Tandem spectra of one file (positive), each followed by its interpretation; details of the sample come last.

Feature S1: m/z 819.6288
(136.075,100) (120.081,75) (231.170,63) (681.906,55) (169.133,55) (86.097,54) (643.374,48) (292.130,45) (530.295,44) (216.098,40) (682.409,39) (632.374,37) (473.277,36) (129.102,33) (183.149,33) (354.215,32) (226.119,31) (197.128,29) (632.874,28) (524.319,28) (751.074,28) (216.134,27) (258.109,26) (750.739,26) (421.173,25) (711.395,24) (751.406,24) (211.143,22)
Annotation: Fragments with one fitting formula: 169.133 C9H17N2O+, 120.081 C8H10N+, 86.097 C5H12N+. Eluted at 302 s.

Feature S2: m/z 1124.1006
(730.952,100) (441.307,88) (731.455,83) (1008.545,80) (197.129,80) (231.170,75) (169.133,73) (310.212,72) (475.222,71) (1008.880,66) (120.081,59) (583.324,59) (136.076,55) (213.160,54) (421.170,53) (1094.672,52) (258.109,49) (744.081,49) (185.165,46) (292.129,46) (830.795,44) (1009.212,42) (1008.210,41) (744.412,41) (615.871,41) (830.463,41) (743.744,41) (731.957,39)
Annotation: Fragments with one fitting formula: 169.133 C9H17N2O+, 136.076 C8H10NO+, 120.081 C8H10N+. Eluted at 312 s.

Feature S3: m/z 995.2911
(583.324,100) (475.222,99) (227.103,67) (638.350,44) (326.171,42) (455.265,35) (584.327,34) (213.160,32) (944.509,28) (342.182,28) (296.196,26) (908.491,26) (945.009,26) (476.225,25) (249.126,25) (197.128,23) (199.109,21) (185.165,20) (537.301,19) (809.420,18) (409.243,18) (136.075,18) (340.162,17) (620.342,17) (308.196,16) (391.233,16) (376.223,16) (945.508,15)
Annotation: Fragments with one fitting formula: 136.075 C8H10NO+. Eluted at 313 s.

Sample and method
Source given for the study: food fermentation metagenome
MS platform: maXis
Preparation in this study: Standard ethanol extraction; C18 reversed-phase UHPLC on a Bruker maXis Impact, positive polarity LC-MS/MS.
This injection: material: jack cheese; extract: ethanol; food category: Cheese_cow_soft_not_bloomy; method: C18 RP-UHPLC, positive, maXis Impact
Title: GFOP - Food - Plate7 cheese
Keywords: Global FoodOmics Food cheese untargeted
